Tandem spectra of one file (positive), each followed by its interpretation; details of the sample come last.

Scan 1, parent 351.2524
m/z 93.0721|24, 95.0841|35, 121.0263|23, 123.0224|24, 123.0436|1000 (C7H7O2+), 124.0470|111, 125.0969|23, 137.0592|75 (C8H9O2+), 149.0590|32, 163.0760|52, 305.2441|66 (C20H33O2+ loss of CH2O2), 306.2472|25, 333.2425|162, 334.2465|30.
Call: Best ion formula, uncertain: C21H35O4+. Another ion of the same compound would help confirm this. Confidence 0.82. RT = 5.6 min

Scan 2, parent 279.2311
m/z 67.0532|184 (C5H7+), 81.0698|541 (C6H9+), 93.0689|486 (C7H9+), 95.0849|1000 (C7H11+), 97.0649|157 (C6H9O+), 105.0700|438 (C8H9+), 107.0834|346, 109.0994|566, 119.0858|189 (C9H11+), 121.1002|455 (C9H13+), 123.1164|182 (C9H15+), 131.0832|216, 133.0988|317, 135.1151|442 (C10H15+), 145.0991|228, 147.1144|203, 159.1175|227, 161.1309|171 (C12H17+).
Call: Ion formula C18H31O2+; adduct and structure open. A better scan would help confirm this. Confidence 0.98. RT = 5.5 min

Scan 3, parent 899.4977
m/z 141.0184|147 (C6H5O4+), 147.0645|95 (C6H11O4+), 159.0282|97 (C6H7O5+), 177.1616|136, 189.1639|100, 201.1620|90 (C15H21+), 203.1775|155 (C15H23+), 217.1949|122 (C16H25+), 229.1934|80 (C17H25+), 365.3183|81 (C27H41+), 405.3510|282 (C30H45+), 406.3586|99, 423.3622|1000 (C30H47O+), 424.3637|631, 425.3716|83, 441.3742|142, 599.3952|95 (C29H59O12+), 600.3952|92.
Call: Likely formula C46H74O17 ([M+H]+, ion C46H75O17+). Confidence 0.75. RT = 5.4 min.
Ranked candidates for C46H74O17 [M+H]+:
  0.25 CC1(C)CC(O)C2(C)CCC3(C)C(=CCC4C5(C)CCC(OC6OC(C(=O)O)C(O)C(O)C6OC6OCC(O)C(O)C6OC6OCC(O)C(O)C6O)C(C)(CO)C5CCC43C)C2C1
  0.75 not listed

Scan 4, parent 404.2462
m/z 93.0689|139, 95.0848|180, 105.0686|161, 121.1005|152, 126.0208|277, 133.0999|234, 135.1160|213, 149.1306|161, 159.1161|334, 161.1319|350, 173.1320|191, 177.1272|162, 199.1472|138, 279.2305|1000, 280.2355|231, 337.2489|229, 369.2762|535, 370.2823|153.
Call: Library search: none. No formula scored well. Low-mass fragments fit 173.1320 C13H17+, 161.1319 C12H17+, 159.1161 C12H15+, 135.1160 C10H15+, 133.0999 C10H13+, 121.1005 C9H13+, 105.0686 C8H9+, 95.0848 C7H11+, 93.0689 C7H9+. RT = 5.7 min

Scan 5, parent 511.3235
m/z 109.1016|112, 135.1140|60, 145.0980|135, 161.1351|67, 184.0744|53, 199.0208|200 (C6H8NaO6+), 217.0305|732 (C6H10NaO7+), 218.0347|88, 335.2906|1000 (C20H40NaO2+), 336.2924|323, 460.2170|54, 468.2166|76, 511.3246|189 (C26H48NaO8+ precursor).
Call: Best ion formula, uncertain: C26H48NaO8+. Confidence 0.56. RT = 6.0 min

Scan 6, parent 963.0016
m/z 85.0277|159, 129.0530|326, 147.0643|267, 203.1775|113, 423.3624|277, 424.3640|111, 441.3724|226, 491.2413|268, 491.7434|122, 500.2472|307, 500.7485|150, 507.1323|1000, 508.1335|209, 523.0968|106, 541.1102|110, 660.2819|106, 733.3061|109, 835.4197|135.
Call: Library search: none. No formula scored well. Low-mass fragments fit 85.0277 C4H5O2+. RT = 5.3 min

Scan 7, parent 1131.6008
m/z 129.0537|53 (C6H9O3+), 141.0184|63 (C6H5O4+), 147.0652|76 (C6H11O4+), 163.0596|56 (C6H11O5+), 177.1633|74 (C13H21+), 201.1627|40 (C15H21+), 203.1806|61, 205.1585|58 (C14H21O+), 217.1953|107, 365.3214|45, 405.3521|194, 406.3528|61, 423.3618|1000 (C30H47O+), 424.3665|346, 425.3697|46, 441.3726|48 (C30H49O2+), 581.3814|67, 599.3956|107.
Call: [2M+Na]+ of C29H46O10; a weak lead is CC(CC(=O)O)C1CCC2C3C(O)CC4CC(OC5OC(C(=O)O)C(O)C(O)C5O)CCC4(C)C3CCC12C or something close to it. Another ion of the same compound would help confirm this. Confidence 0.53. RT = 6.0 min

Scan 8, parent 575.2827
m/z 85.0283|54 (C4H5O2+), 105.0675|89, 121.1012|87 (C9H13+), 122.0953|64, 123.0437|88 (C7H7O2+), 135.1138|69, 147.0443|101, 163.0745|105 (C10H11O2+), 175.1422|59, 177.0910|61 (C11H13O2+), 181.0111|56 (C8H5O5+), 199.0212|134 (C6H8NaO6+), 341.2447|62, 383.2554|64, 399.2489|1000 (C23H36NaO4+), 400.2503|316, 401.2639|76, 402.2685|62.
Call: Best ion formula, uncertain: C29H44NaO10+. Confidence 0.73. RT = 5.9 min

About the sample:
Source: Mus musculus
MS platform: maXis
Method: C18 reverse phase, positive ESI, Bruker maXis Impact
Extract: 50% methanol
Health: healthy
Treatment: Salmonella infection
Material: feces
Time: day 0
Sex: male
Dataset: SEED - Mouse Fecal Samples
Accession: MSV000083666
